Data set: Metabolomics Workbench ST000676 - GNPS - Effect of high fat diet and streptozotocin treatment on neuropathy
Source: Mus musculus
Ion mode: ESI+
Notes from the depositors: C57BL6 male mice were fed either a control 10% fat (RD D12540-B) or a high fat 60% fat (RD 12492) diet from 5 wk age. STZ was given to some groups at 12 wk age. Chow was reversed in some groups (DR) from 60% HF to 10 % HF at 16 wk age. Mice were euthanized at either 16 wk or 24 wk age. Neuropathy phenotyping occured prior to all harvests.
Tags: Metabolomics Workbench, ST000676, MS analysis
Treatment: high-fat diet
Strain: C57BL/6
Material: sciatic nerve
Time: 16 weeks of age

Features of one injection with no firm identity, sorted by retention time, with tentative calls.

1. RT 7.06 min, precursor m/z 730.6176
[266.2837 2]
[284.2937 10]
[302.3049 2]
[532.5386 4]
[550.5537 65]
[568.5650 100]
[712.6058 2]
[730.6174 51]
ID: Probably HexCer 36:0;O2, C42H83NO8, as [M+H]+. (p = 0.81).
Assigned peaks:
284.2937: C18H38NO+
550.5537: C36H72NO2+
568.5650: C36H74NO3+
730.6174: C42H84NO8+ (precursor)

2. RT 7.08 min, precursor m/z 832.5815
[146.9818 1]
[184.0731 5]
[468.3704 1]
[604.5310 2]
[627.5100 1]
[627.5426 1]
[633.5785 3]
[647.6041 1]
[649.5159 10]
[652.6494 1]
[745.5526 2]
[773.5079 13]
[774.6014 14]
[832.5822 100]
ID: Ion formula probably C46H84NNaO8P+. Class: Glycerophospholipids. This scan alone may not settle the call. (p = 0.76).
Assigned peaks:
604.5310: C38H70NO4+
773.5079: C43H75NaO8P+ (loss of C3H9N)
832.5822: C46H84NNaO8P+ (precursor)

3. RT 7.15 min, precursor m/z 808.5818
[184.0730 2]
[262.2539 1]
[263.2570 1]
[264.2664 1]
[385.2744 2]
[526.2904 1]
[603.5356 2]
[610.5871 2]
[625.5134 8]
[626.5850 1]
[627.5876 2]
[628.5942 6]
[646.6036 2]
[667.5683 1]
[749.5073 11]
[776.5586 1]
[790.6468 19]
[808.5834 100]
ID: Ion formula probably C44H84NNaO8P+. Class: Glycerophospholipids. (p = 0.59).
Assigned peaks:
262.2539: C18H32N+
385.2744: C25H37O3+
526.2904: C25H46NNaO7P+
603.5356: C39H71O4+
627.5876: C39H79O5+
749.5073: C41H75NaO8P+ (loss of C3H9N)
776.5586: C43H80NNaO7P+ (loss of CH4O)
808.5834: C44H84NNaO8P+ (precursor)

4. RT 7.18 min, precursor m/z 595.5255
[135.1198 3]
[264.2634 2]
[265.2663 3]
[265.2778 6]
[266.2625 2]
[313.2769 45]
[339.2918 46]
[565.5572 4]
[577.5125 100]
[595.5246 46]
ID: Ion formula probably C37H71O5+. This scan alone may not settle the call.

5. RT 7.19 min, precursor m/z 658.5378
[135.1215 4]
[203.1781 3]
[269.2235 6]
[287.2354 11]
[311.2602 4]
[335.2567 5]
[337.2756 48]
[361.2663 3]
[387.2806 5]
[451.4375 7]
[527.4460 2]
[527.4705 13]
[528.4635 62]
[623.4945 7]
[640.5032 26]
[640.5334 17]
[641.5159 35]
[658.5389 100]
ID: Ion formula probably C41H72NO5+. Class: Glycerolipids. (p = 0.80).
Assigned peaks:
203.1781: C15H23+
287.2354: C20H31O+
335.2567: C21H35O3+
337.2756: C24H35N+•
527.4705: C35H61NO2+•
528.4635: C31H62NO5+
640.5032: C41H68O5+•
641.5159: C41H69O5+ (loss of NH3)
658.5389: C41H72NO5+ (precursor)

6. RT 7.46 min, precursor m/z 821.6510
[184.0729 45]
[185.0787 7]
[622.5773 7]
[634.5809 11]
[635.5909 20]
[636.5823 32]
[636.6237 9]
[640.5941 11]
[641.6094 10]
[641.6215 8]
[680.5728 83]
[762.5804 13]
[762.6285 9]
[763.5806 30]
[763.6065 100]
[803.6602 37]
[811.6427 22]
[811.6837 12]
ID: Tentatively the lipid SM 43:4;O3 (C48H91N2O7P, [M+H-H2O]+). (p = 0.56).
Assigned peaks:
184.0729: C5H15NO4P+
636.6237: C41H82NO3+
680.5728: C41H79NO4P+
762.5804: C45H81NO6P+ (loss of C3H9N)
763.6065: C45H84N2O5P+ (loss of C3H6O)

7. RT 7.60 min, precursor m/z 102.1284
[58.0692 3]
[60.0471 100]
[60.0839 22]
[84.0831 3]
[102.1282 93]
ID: Ion formula probably C6H16N+.

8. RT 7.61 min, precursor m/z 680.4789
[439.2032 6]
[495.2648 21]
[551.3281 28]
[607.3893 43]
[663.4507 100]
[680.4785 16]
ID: [M+NH4]+ of C42H63O4P; best candidate, uncertain: Tris(2,4-di-tert-butylphenyl)phosphate, CC(C)(C)c1ccc(OP(=O)(Oc2ccc(C(C)(C)C)cc2C(C)(C)C)Oc2ccc(C(C)(C)C)cc2C(C)(C)C)c(C(C)(C)C)c1. Class: Organic phosphoric acids and derivatives. (p = 0.61).
Ranked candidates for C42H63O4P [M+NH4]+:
Tris(2,4-di-tert-butylphenyl)phosphate, CC(C)(C)c1ccc(OP(=O)(Oc2ccc(C(C)(C)C)cc2C(C)(C)C)Oc2ccc(C(C)(C)C)cc2C(C)(C)C)c(C(C)(C)C)c1, p=0.61
tris(3,5-ditert-butylphenyl) phosphate, CC(C)(C)c1cc(OP(=O)(Oc2cc(C(C)(C)C)cc(C(C)(C)C)c2)Oc2cc(C(C)(C)C)cc(C(C)(C)C)c2)cc(C(C)(C)C)c1, p=0.04
not listed, p=0.35
Assigned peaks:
439.2032: C26H32O4P+
495.2648: C30H40O4P+
551.3281: C34H48O4P+
607.3893: C38H56O4P+ (loss of C4H11N)
663.4507: C42H64O4P+ (loss of NH3)
680.4785: C42H67NO4P+ (precursor)
